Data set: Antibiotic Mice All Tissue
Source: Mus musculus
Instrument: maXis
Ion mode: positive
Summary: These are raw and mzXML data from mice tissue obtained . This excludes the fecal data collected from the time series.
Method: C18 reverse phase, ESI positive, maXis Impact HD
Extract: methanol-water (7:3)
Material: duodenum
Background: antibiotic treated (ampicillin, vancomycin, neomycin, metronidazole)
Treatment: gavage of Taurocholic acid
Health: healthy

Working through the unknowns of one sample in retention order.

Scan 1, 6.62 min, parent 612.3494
122.0586=172 [C7H8NO+]
140.0708=214 [C7H10NO2+]
158.0813=447 [C7H12NO3+]
159.0883=44
176.0898=217 [C7H14NO4+]
220.0378=100
247.2498=35
276.0602=43 [C10H15NO6P+]
294.0688=76
339.2890=1000 [C21H39O3+]
340.2895=171
341.2945=34
540.3061=67 [C28H47NO7P+ (H8O4 lost)]
559.3254=37
Assignment: Best ion formula, uncertain: C28H55NO11P+. This scan alone may not settle the call.

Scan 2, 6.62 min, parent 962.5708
198.0583=44
242.1429=61
313.2719=405 [C19H37O3+]
339.2883=1000 [C21H39O3+]
340.2938=281
436.2897=95
454.2265=52
454.2918=540
455.2938=131
478.2743=50
480.2971=217
481.3068=66
508.3435=56
518.3072=45
Assignment: Best ion formula, uncertain: C45H90NO16P2+.

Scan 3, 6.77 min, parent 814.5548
104.1065=180 [C5H14NO+]
184.0737=23
459.2476=290 [C23H40O7P+]
460.2487=68
518.3196=1000 [C26H49NO7P+]
519.3242=212
520.3284=46
Assignment: Best ion formula, uncertain: C44H81NO10P+. This scan alone may not settle the call.
